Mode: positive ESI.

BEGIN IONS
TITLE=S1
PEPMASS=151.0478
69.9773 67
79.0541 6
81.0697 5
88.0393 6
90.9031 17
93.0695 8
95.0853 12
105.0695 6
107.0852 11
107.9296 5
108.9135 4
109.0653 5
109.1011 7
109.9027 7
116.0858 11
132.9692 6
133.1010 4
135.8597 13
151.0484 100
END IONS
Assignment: By mass alone: 88.0393 C3H6NO2+.

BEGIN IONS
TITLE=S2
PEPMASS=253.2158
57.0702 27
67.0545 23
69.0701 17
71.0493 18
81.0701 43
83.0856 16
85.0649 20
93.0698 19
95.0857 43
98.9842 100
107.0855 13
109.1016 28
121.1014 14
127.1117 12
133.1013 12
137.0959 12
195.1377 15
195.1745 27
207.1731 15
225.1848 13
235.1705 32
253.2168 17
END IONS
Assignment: The ion is C16H29O2+. Confidence 1.00.
Peak formulas, by exact mass: 57.0702 = C4H9+; 67.0545 = C5H7+; 69.0701 = C5H9+; 71.0493 = C4H7O+; 81.0701 = C6H9+; 83.0856 = C6H11+; 85.0649 = C5H9O+; 93.0698 = C7H9+; 95.0857 = C7H11+; 107.0855 = C8H11+; 109.1016 = C8H13+; 121.1014 = C9H13+; 127.1117 = C8H15O+; 133.1013 = C10H13+; 137.0959 = C9H13O+; 195.1377 = C12H19O2+ (C4H10 lost); 195.1745 = C13H23O+ (C3H6O lost); 225.1848 = C14H25O2+ (C2H4 lost); 253.2168 = C16H29O2+ (precursor)

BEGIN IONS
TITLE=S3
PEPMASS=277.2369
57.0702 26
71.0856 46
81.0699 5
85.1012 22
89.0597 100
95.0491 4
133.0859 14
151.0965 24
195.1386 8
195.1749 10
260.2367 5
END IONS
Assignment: Tentatively 2-[2-(2-nonoxyethoxy)ethoxy]ethanol, CCCCCCCCCOCCOCCOCCO (C15H32O4, [M+H]+). Class: Organooxygen compounds. Confidence 0.62.
Structure candidates for C15H32O4 [M+H]+, most likely first: 62% 2-[2-(2-nonoxyethoxy)ethoxy]ethanol, CCCCCCCCCOCCOCCOCCO; 38% not listed
Peak formulas, by exact mass: 57.0702 = C4H9+; 71.0856 = C5H11+; 81.0699 = C6H9+; 85.1012 = C6H13+; 95.0491 = C6H7O+; 151.0965 = C6H15O4+; 195.1749 = C13H23O+ (C2H10O3 lost)

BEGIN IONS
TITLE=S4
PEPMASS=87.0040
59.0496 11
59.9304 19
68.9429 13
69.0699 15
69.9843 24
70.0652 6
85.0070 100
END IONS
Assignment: No confident match or formula.

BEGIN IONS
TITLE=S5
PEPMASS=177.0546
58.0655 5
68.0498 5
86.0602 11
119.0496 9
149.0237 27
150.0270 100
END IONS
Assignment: Tentative composition C10H9O3+. Much of the strong signal is not assigned to this ion.

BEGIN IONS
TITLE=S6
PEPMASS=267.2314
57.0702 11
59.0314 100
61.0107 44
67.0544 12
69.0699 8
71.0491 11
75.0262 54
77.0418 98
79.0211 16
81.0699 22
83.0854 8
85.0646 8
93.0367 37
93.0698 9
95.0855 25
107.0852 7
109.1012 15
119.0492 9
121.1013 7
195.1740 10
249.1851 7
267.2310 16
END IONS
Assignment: Tentative composition C17H31O2+. The call may need more than this one scan. Much of the strong signal is not assigned to this ion.

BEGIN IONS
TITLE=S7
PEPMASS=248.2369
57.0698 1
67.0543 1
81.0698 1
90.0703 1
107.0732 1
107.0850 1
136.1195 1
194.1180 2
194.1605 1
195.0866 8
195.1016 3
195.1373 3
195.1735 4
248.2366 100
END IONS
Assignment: By mass alone: 107.0850 C8H11+, 81.0698 C6H9+, 67.0543 C5H7+, 57.0698 C4H9+.

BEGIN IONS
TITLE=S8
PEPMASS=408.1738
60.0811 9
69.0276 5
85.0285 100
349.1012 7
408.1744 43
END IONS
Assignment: Candidate ion formulas, none certain: C23H26N3O2S+, score 0.74. Top candidate: [M+H]+ of C23H25N3O2S. If C23H26N3O2S+: fragments: 349.1012 C20H17N2O2S+, 85.0285 C4H5O2+, 60.0811 C3H10N+.

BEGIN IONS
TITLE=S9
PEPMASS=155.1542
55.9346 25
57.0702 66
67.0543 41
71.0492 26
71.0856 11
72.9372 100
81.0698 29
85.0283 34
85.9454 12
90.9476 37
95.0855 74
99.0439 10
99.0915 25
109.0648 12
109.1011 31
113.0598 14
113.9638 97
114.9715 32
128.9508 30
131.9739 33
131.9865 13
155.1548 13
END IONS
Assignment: Mass differences fit C4H8 to 99.0915. By mass alone: 109.1011 C8H13+, 99.0915 C5H11N2+, 95.0855 C7H11+, 81.0698 C6H9+, 71.0856 C5H11+, 67.0543 C5H7+, 57.0702 C4H9+.

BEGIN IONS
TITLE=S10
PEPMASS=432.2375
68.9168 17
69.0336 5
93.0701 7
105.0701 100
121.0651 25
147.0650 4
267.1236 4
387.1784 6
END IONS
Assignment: Tentative composition C24H34NO6+. Confidence 0.85.
Peak formulas, by exact mass: 69.0336 = C4H5O+; 93.0701 = C7H9+; 105.0701 = C8H9+; 121.0651 = C8H9O+; 147.0650 = C6H11O4+; 267.1236 = C14H19O5+

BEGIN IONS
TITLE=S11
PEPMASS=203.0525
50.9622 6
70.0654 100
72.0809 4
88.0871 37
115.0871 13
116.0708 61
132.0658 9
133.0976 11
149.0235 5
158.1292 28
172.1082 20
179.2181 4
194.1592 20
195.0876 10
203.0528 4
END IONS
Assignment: Unassigned.

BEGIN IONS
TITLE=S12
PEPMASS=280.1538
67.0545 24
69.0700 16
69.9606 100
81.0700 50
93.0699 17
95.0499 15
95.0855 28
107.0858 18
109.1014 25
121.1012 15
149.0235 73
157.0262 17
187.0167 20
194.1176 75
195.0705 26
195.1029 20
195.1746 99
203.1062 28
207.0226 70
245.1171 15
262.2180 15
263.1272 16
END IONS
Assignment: Tentative composition C15H22NO4+. Confidence 0.79.
Peak formulas, by exact mass: 67.0545 = C5H7+; 69.0700 = C5H9+; 81.0700 = C6H9+; 93.0699 = C7H9+; 95.0499 = C6H7O+; 95.0855 = C7H11+; 107.0858 = C8H11+; 109.1014 = C8H13+; 121.1012 = C9H13+; 149.0235 = C8H5O3+; 194.1176 = C11H16NO2+ (C4H6O2 lost); 203.1062 = C13H15O2+ (C2H7NO2 lost); 245.1171 = C15H17O3+ (H2O + NH3 lost); 263.1272 = C15H19O4+ (NH3 lost)

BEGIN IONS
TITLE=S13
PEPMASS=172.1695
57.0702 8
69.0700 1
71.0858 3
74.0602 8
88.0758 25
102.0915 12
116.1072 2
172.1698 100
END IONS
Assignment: Likely Decanamide, CCCCCCCCCC(N)=O (C10H21NO, [M+H]+). Class: Fatty Acyls. Confidence 0.74.
Structure candidates for C10H21NO [M+H]+, most likely first: 74% Decanamide, CCCCCCCCCC(N)=O; 26% not listed
Peak formulas, by exact mass: 57.0702 = C4H9+ from *CCCC; 69.0700 = C5H9+; 71.0858 = C5H11+ from *CCCCC; 74.0602 = C3H8NO+ (C7H14 lost); 88.0758 = C4H10NO+ from *CCCC(N)=O; 102.0915 = C5H12NO+ from *CCCCC(N)=O; 116.1072 = C6H14NO+ from *CCCCCC(N)=O; 172.1698 = C10H22NO+ (precursor)

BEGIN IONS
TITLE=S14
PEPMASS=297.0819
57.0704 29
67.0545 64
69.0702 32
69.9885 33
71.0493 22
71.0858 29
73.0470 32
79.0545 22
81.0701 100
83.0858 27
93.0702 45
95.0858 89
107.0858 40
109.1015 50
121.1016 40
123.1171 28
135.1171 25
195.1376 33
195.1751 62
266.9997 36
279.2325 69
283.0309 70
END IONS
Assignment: By mass alone: 95.0858 C7H11+, 93.0702 C7H9+, 83.0858 C6H11+, 81.0701 C6H9+, 79.0545 C6H7+, 71.0858 C5H11+, 71.0493 C4H7O+, 69.0702 C5H9+, 67.0545 C5H7+, 57.0704 C4H9+.

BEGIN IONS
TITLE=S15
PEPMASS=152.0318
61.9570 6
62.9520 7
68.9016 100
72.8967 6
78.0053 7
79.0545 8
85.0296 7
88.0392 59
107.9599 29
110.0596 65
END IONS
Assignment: By mass alone: 88.0392 C3H6NO2+.

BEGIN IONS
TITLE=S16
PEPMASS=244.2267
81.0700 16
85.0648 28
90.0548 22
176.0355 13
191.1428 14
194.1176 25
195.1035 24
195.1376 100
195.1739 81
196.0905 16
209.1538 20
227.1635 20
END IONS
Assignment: Tentative composition C14H30NO2+. Much of the strong signal is not assigned to this ion.

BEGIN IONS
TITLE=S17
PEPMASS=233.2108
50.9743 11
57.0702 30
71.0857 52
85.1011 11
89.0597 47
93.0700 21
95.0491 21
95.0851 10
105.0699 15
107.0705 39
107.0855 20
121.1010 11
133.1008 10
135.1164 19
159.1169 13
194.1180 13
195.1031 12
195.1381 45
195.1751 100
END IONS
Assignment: Tentative composition C13H29O3+. The call may need more than this one scan. Confidence 0.82.
Structure candidates for C13H28O3 [M+H]+, most likely first: 24% 2-(2-nonoxyethoxy)ethanol, CCCCCCCCCOCCOCCO; 76% not listed
Peak formulas, by exact mass: 57.0702 = C4H9+; 71.0857 = C5H11+; 85.1011 = C6H13+; 93.0700 = C7H9+; 95.0851 = C7H11+; 107.0705 = C4H11O3+; 107.0855 = C8H11+; 121.1010 = C9H13+; 135.1164 = C10H15+ (C3H14O3 lost)

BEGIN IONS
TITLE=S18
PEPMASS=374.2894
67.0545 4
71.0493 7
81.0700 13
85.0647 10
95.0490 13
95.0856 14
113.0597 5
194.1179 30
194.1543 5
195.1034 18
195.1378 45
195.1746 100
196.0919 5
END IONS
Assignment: Candidate ion formulas, none certain: C20H40NO5+, score 0.77. If C20H40NO5+: assigned ions: 195.1746 C13H23O+, 195.1378 C12H19O2+, 194.1543 C12H20NO+, 194.1179 C11H16NO2+, 113.0597 C6H9O2+, 95.0856 C7H11+, 95.0490 C6H7O+, 85.0647 C5H9O+, 81.0700 C6H9+, 71.0493 C4H7O+, 67.0545 C5H7+.

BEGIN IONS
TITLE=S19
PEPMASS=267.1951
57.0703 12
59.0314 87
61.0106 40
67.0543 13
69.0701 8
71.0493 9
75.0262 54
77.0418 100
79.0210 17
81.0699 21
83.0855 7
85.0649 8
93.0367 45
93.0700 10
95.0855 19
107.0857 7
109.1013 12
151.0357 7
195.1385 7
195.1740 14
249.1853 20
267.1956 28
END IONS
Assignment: Tentative composition C16H27O3+. The call may need more than this one scan. Much of the strong signal is not assigned to this ion.

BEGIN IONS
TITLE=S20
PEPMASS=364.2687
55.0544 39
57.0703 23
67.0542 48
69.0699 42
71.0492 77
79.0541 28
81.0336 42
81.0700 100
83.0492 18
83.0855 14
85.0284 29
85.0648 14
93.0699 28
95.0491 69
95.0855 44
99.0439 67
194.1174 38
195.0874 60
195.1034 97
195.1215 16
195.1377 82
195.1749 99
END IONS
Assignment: Tentative composition C18H38NO6+. Confidence 0.57.
Peak formulas, by exact mass: 55.0544 = C4H7+; 57.0703 = C4H9+; 67.0542 = C5H7+; 69.0699 = C5H9+; 71.0492 = C4H7O+; 79.0541 = C6H7+; 81.0336 = C5H5O+; 81.0700 = C6H9+; 83.0492 = C5H7O+; 83.0855 = C6H11+; 85.0284 = C4H5O2+; 85.0648 = C5H9O+; 93.0699 = C7H9+; 95.0491 = C6H7O+; 95.0855 = C7H11+; 99.0439 = C5H7O2+; 194.1174 = C11H16NO2+; 195.1377 = C12H19O2+; 195.1749 = C13H23O+

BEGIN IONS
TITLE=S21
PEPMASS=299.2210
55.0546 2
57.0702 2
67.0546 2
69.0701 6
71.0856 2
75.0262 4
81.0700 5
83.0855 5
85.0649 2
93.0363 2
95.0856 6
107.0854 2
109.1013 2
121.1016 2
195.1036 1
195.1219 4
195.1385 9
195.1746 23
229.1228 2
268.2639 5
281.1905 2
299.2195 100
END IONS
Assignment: Candidate ion formulas, none certain: C17H31O4+, score 0.48. By mass alone: 121.1016 C9H13+, 109.1013 C8H13+, 107.0854 C8H11+, 95.0856 C7H11+, 85.0649 C5H9O+, 83.0855 C6H11+, 81.0700 C6H9+, 71.0856 C5H11+, 69.0701 C5H9+, 67.0546 C5H7+, 57.0702 C4H9+, 55.0546 C4H7+.

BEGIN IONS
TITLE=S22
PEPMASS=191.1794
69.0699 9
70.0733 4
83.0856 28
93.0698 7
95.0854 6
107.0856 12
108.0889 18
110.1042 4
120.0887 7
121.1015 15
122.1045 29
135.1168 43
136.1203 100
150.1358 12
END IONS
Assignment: The ion is C14H23+. Much of the strong signal is not assigned to this ion.
